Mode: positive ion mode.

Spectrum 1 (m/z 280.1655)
strong (>30%): 280.1664 [C14H22N3O3+ (precursor)]
medium (5-30%): 58.0644 [C3H8N+] 67.0545 [C5H7+] 84.0805 [C5H10N+ (C9H12N2O3 lost)] 109.0768 [C6H9N2+ (C8H13NO3 lost)] 121.0752 [C7H9N2+ (C7H13NO3 lost)] 175.1237 [C11H15N2+ (C3H7NO3 lost)] 192.1497 [C11H18N3+ (C3H4O3 lost)] 193.1349 238.1553 [C12H20N3O2+ (C2H2O lost)]
weak (<5%): 60.0442 [C2H6NO+] 86.0966 [C5H12N+ (C9H10N2O3 lost)] 108.0683 [C6H8N2+•] 109.0750 119.0608 [C7H7N2+ (C7H15NO3 lost)] 135.0932 147.0919 [C9H11N2+ (C5H11NO3 lost)] 177.1400 194.1670 236.1743 248.1014 263.1458
Ion C14H22N3O3+, likely [M+H]+ of C14H21N3O3; structure open.

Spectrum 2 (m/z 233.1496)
strong (>30%): 74.0600 [C3H8NO+ (C7H13NO3 lost)] 86.0966 [C5H12N+ (C5H9NO4 lost)]
medium (5-30%): 44.0496 [C2H6N+ (C8H15NO4 lost)] 56.0495 [C3H6N+ (C7H15NO4 lost)] 57.0341 [C3H5O+ (C7H16N2O3 lost)] 91.0546 [C7H7+ (C3H14N2O4 lost)] 132.1018 [C6H14NO2+ (C4H7NO2 lost)] 187.1452 233.1511 [C10H21N2O4+ (precursor)]
weak (<5%): 42.0340 55.0176 58.0656 69.0698 92.0572 96.0446 [C5H6NO+ (C5H15NO3 lost)] 97.0492 99.0138 101.0713 137.0594 142.1242 198.0768 215.1414
Ion C10H21N2O4+, likely [M+H]+ of C10H20N2O4; structure open. Likely class: Carboxylic acids and derivatives.
Possible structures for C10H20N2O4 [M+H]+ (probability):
Threonylleucine, CC(C)CC(NC(=O)C(N)C(C)O)C(=O)O (0.30)
Thr-Ile, CCC(C)C(NC(=O)C(N)C(C)O)C(=O)O (0.10)
not listed (0.60)

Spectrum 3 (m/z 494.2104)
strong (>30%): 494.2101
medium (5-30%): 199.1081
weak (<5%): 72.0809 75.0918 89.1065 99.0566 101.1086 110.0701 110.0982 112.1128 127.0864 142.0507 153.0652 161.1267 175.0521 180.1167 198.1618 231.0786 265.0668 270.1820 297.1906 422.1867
Fragments with one fitting formula: 127.0864 C6H11N2O+, 75.0918 C3H11N2+, 72.0809 C4H10N+.

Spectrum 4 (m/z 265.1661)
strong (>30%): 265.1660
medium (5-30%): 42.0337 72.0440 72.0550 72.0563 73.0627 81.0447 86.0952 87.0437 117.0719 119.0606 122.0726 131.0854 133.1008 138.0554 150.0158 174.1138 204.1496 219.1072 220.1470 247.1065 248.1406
Losses from the precursor: NH3 to 248.1406. Fragments with one fitting formula: 138.0554 C7H8NO2+, 131.0854 C10H11+, 119.0606 C7H7N2+, 87.0437 C4H7O2+, 81.0447 C4H5N2+, 72.0440 C3H6NO+, 42.0337 C2H4N+.

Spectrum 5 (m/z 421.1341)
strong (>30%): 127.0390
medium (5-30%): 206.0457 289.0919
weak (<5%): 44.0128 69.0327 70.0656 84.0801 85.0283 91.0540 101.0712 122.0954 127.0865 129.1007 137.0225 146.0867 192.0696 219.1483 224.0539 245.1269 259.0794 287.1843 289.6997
Losses from the precursor: C5H8O4 to 289.0919. Fragments with one fitting formula: 127.0390 C6H7O3+.

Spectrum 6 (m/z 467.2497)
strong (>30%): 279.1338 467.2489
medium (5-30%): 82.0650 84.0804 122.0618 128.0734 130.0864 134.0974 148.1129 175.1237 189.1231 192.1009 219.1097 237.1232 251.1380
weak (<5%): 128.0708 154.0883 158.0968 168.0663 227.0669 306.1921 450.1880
Fragments with one fitting formula: 130.0864 C6H12NO2+, 84.0804 C5H10N+, 82.0650 C5H8N+.

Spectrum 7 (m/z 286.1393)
strong (>30%): 70.0651 [C4H8N+] 112.0755 [C6H10NO+ (C6H10N2O4 lost)] 140.0704 [C7H10NO2+ (C5H10N2O3 lost)] 269.1128 [C12H17N2O5+ (NH3 lost)]
medium (5-30%): 42.0334 [C2H4N+] 43.0185 [C2H3O+] 69.0691 [C5H9+] 73.0275 91.0545 [C7H7+ (C5H13N3O5 lost)] 97.0292 [C5H5O2+ (C7H15N3O3 lost)] 98.0594 [C5H8NO+ (C7H12N2O4 lost)] 112.0230 144.0809 [C10H10N+ (C2H10N2O5 lost)] 150.0911 [C9H12NO+ (C3H8N2O4 lost)] 154.0583 171.1118 191.1580 208.0801 211.1067 219.0818 268.1003 268.1182
Ion formula probably C12H20N3O5+.

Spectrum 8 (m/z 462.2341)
strong (>30%): 265.1435 [C15H21O4+ (C6H15NO6 lost)]
medium (5-30%): 247.1326 [C15H19O3+] 462.2342 [C21H36NO10+ (precursor)]
weak (<5%): 56.0496 97.0280 119.0866 [C9H11+] 121.0651 127.0382 130.0497 132.0771 135.0817 137.0607 143.0867 145.1007 [C11H13+] 149.0970 193.0834 201.1268 203.1079 205.1204 211.1119 219.1372 [C14H19O2+] 427.1967
Ion formula probably C21H36NO10+.

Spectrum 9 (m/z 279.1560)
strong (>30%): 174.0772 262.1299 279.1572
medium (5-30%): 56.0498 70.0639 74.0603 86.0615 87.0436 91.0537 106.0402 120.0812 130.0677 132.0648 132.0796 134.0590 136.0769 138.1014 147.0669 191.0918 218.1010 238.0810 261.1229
Formula candidates: C12H19N6O2+, score 0.53. If right, neutral C12H18N6O2, [M+H]+. Under C12H19N6O2+: fragment formulas: 262.1299 C12H16N5O2+, 174.0772 C8H8N5+, 147.0669 C7H7N4+, 120.0812 C8H10N+, 106.0402 C5H4N3+, 91.0537 C7H7+, 87.0436 C4H7O2+, 74.0603 C3H8NO+, 56.0498 C3H6N+. Losses from the precursor: NH3 to 262.1299.

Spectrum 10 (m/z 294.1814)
strong (>30%): 84.0805 [C5H10N+] 294.1811 [C15H24N3O3+ (precursor)]
medium (5-30%): 60.0441 [C2H6NO+] 67.0548 [C5H7+] 74.0245 [C2H4NO2+] 85.0642 [C5H9O+] 123.0912 [C7H11N2+ (C8H13NO3 lost)] 126.0913 [C7H12NO+ (C8H12N2O2 lost)] 130.0862 [C6H12NO2+ (C9H12N2O lost)]
weak (<5%): 56.0496 57.0700 69.0709 72.0464 81.0336 [C5H5O+] 102.0918 120.0428 120.0796 135.0461 172.0972 181.0732 258.1097 276.1320
Ion formula probably C15H24N3O3+. Likely class: Carboxylic acids and derivatives.
Possible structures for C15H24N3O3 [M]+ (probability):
CC(=O)NC(CCCC[n+]1ccc(N(C)C)cc1)C(=O)O (in silico) (0.14)
not listed (0.86)

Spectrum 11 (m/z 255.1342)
strong (>30%): 84.0810 [C5H10N+ (C7H9NO4 lost)]
medium (5-30%): 41.0389 [C3H5+] 55.0541 [C4H7+] 56.0498 [C3H6N+ (C9H13NO4 lost)] 68.0577 79.0541 [C6H7+ (C6H12N2O4 lost)] 80.0494 [C5H6N+ (C7H13NO4 lost)] 82.0654 [C5H8N+ (C7H11NO4 lost)] 95.0359 116.0702 [C5H10NO2+ (C7H9NO2 lost)] 126.0917 [C7H12NO+ (C5H7NO3 lost)] 132.0808 [C9H10N+ (C3H9NO4 lost)] 150.0910 [C9H12NO+ (C3H7NO3 lost)] 156.0761 167.1169 167.1198 194.1261 209.1294 [C11H17N2O2+ (CH2O2 lost)] 213.1237 [C10H17N2O3+ (C2H2O lost)] 220.0910 237.1260 255.1319 [C12H19N2O4+ (precursor)]
Ion C12H19N2O4+, likely [M+H]+ of C12H18N2O4; structure open.
Possible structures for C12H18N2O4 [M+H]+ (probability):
2-acetamido-6-(5-oxo-2H-pyrrol-1-yl)hexanoic acid, CC(=O)NC(CCCCN1CC=CC1=O)C(=O)O (0.43)
Pyridosine, Cc1cc(=O)c(O)cn1CCCCC(N)C(=O)O (0.07)
CC#CC(=O)NCCCCC(NC(C)=O)C(=O)O (in silico) (0.04)
not listed (0.46)

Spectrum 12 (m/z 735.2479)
strong (>30%): 324.1371 368.1281
medium (5-30%): 106.0652 [C7H8N+] 175.0862 [C10H11N2O+] 279.1147 307.1107
weak (<5%): 115.0217 128.0534 130.0691 147.0926 151.0860 160.0420 [C6H10NO2S+] 164.0697 174.0580 [C7H12NO2S+] 189.0697 191.0848 209.0901 216.0843 261.1064 278.1314 306.1253 735.2515 [C32H43N6O10S2+ (precursor)]
Ion formula probably C32H43N6O10S2+. Likely class: Carboxylic acids and derivatives.

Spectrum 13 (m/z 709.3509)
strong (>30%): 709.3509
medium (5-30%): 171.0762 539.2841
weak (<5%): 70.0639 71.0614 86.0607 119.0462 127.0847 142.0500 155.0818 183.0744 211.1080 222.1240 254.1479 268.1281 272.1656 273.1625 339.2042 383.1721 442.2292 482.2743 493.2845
Fragments with one fitting formula: 171.0762 C7H11N2O3+, 155.0818 C7H11N2O2+, 142.0500 C6H8NO3+.

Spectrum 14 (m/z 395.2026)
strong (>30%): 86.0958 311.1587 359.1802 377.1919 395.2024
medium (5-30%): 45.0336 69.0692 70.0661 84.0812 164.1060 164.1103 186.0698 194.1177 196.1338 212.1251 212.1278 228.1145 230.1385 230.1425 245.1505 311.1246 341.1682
Losses from the precursor: H2O to 377.1919. Fragments with one fitting formula: 84.0812 C5H10N+, 45.0336 C2H5O+.

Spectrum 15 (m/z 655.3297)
strong (>30%): 655.3290 [C29H47N6O11+ (precursor)]
medium (5-30%): 86.0604 [C4H8NO+] 114.0539 142.0492 [C6H8NO3+] 231.1338 [C10H19N2O4+] 328.1510 [C14H22N3O6+] 558.2775 [C24H40N5O10+ (C5H7NO lost)]
weak (<5%): 104.1065 [C5H14NO+] 121.0531 [C7H7NO+•] 142.0541 142.0854 183.1166 [C14H15+] 185.1305 187.1082 [C8H15N2O3+] 215.1034 217.1232 [C14H17O2+] 374.1325 381.1795 [C19H27NO7+•] 409.1631 425.2025 445.2313 538.2544 [C27H34N6O6+•]
Ion C29H47N6O11+, likely [M+H]+ of C29H46N6O11; structure open. Likely class: Carboxylic acids and derivatives.
Possible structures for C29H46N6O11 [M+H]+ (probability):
CC(C)C(NC(=O)C1CC(O)CN1C(=O)C(NC(=O)C1CC(O)CN1C(=O)C1CC(O)CN1C(=O)C1CCCN1)C(C)O)C(=O)O (in silico) (0.16)
not listed (0.84)

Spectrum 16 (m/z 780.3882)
strong (>30%): 437.2151 [C19H29N6O6+] 780.3886 [C34H54N9O12+ (precursor)]
medium (5-30%): 243.1108 [C10H11N8+]
weak (<5%): 70.0642 [C4H8N+] 72.0807 [C4H10N+] 74.0597 [C3H8NO+] 110.0725 138.0676 [C8H10O2+•] 209.0887 227.1028 [C10H15N2O4+] 235.1157 304.1760 316.1877 322.1510 [C14H20N5O4+] 326.1725 [C16H20N7O+] 332.1718 [C16H22N5O3+] 340.1614 344.1844 [C18H24N4O3+•] 369.2141 419.2049 637.3265 762.3752
Ion formula probably C34H54N9O12+.
Possible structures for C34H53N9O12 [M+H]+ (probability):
CC(=O)NC(C(=O)NC(C(=O)NC(C(=O)N1CCCC1C(=O)N1CCCC1C(=O)NC(Cc1cnc[nH]1)C(=O)NC(CO)C(=O)O)C(C)C)C(C)O)C(C)O (in silico) (0.16)
not listed (0.84)

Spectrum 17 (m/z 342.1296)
strong (>30%): 70.0649 [C4H8N+] 116.0707 [C5H10NO2+]
medium (5-30%): 84.0443 [C4H6NO+] 88.0394 [C3H6NO2+] 115.0513 116.1106 126.0902 181.0621 185.1265 303.8340 342.1275 [C14H20N3O7+ (precursor)]
weak (<5%): 43.0177 [C2H3O+] 73.0485 111.0551 [C5H7N2O+] 130.0881 167.1317 183.1542 199.0711 217.1294 237.0880 288.1215 324.1063
Ion C14H20N3O7+, likely [M+H]+ of C14H19N3O7; structure open.
Possible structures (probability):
O=C(O)CC(NC(=O)C1CCC(=O)N1)C(=O)N1CCCC1C(=O)O as [M+H]+ (in silico) (0.21)
Glu-Asp-Pro, NC(CCC(=O)O)C(=O)NC(CC(=O)O)C(=O)N1CCCC1C(=O)O as [M+H-H2O]+ (0.03)
not listed (0.76)

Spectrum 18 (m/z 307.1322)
strong (>30%): 84.0805 [C5H10N+] 132.0841 [C6H14NS+ (C6H9NO5 lost)] 307.1306 [C12H23N2O5S+ (precursor)]
medium (5-30%): 61.0101 [C2H5S+] 231.0966
weak (<5%): 42.0334 [C2H4N+] 44.0491 84.0448 86.0607 99.0446 127.0382 149.0598 172.0764 175.0496 187.1046 214.0704 230.0947 246.0956 289.0780
Ion formula probably C12H23N2O5S+.

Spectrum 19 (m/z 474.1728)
strong (>30%): 327.1205 [C15H15N6O3+ (C5H9NO4 lost)] 474.1730 [C20H24N7O7+ (precursor)]
medium (5-30%): 70.0655 [C4H8N+] 132.0438 [C8H6NO+] 259.1188 [C13H15N4O2+] 284.1145 [C14H14N5O2+ (C6H10N2O5 lost)]
weak (<5%): 68.0499 84.0814 86.0955 [C5H12N+] 111.0560 113.0691 121.1023 194.0678 [C7H8N5O2+] 210.1232 269.1639 280.1073 302.0738 304.1360 319.1470 345.1308 350.1417 457.6846
Tentatively Folinic acid, Nc1nc(=O)c2c([nH]1)NCC(CNc1ccc(C(=O)NC(CCC(=O)O)C(=O)O)cc1)N2C=O (C20H23N7O7, [M+H]+).
Possible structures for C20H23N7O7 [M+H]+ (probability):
Folinic acid, Nc1nc(=O)c2c([nH]1)NCC(CNc1ccc(C(=O)NC(CCC(=O)O)C(=O)O)cc1)N2C=O (0.59)
CN1C(=O)c2nc(N)nc(=O)n2CC1CNc1ccc(C(=O)NC(CCC(=O)O)C(=O)O)cc1 (0.19)
Nc1nc(O)c2c(n1)NC(CNc1ccc(C(=O)NC(CCC(=O)O)C(=O)O)cc1)CN2C=O (0.04)
CN(c1ccc(C(=O)NC(CCC(=O)O)C(=O)O)cc1)C1CNc2nc(N)[nH]c(=O)c2N1C=O (0.03)
not listed (0.15)

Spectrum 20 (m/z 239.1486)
strong (>30%): 45.0334 [C2H5O+ (C8H18O5 lost)]
medium (5-30%): 84.0815 86.0965 89.0418 89.0597 [C4H9O2+ (C6H14O4 lost)] 115.0585 133.0854 [C6H13O3+ (C4H10O3 lost)]
weak (<5%): 66.0326 93.0689 96.0450 120.0810 134.0594 163.1221 171.0433 189.1374 190.0843 193.1308 193.1365 198.1093 221.0929 221.1253 239.1494 [C10H23O6+ (precursor)]
[M+H]+ of C10H22O6; a weak lead is pentaethylene glycol, OCCOCCOCCOCCOCCO or something close to it. This spectrum alone may not be enough to confirm it.
Possible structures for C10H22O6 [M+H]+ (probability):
pentaethylene glycol, OCCOCCOCCOCCOCCO (0.46)
not listed (0.54)

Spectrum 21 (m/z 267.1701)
strong (>30%): 72.0805 [C4H10N+ (piece *CCCCN)] 137.0596 [C8H9O2+ (piece *Cc1ccc(O)c(OC)c1)] 250.1428 267.1704 [C14H23N2O3+ (precursor)]
medium (5-30%): 94.0408 122.0354 179.0699 [C10H11O3+ (piece *C(=O)CCc1ccc(O)c(OC)c1)]
weak (<5%): 69.0703 88.0395 91.0538 [C7H7+ benzyl/tropylium] 95.0611 [C5H7N2+ (C9H16O3 lost)] 107.0512 108.0455 111.0533 149.1062 150.0566 151.0762 171.0913 176.0745 177.1006 205.1451 238.1361
[M+H]+ of C14H22N2O3, probably COc1cc(CCC(=O)NCCCCN)ccc1O. Likely class: Phenols.
Possible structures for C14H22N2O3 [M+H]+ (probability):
COc1cc(CCC(=O)NCCCCN)ccc1O (0.75)
not listed (0.25)

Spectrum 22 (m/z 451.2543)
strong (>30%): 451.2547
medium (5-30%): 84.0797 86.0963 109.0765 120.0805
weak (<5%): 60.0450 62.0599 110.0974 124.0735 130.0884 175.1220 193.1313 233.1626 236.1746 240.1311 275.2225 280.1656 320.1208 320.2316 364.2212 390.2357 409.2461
Losses from the precursor: C6H8O6 to 275.2225. Fragments with one fitting formula: 120.0805 C8H10N+, 109.0765 C6H9N2+, 86.0963 C5H12N+, 62.0599 C2H8NO+. Commonly read as 120.0805 (phenylalanine immonium), 86.0963 (leucine or isoleucine immonium), though other structures fit.
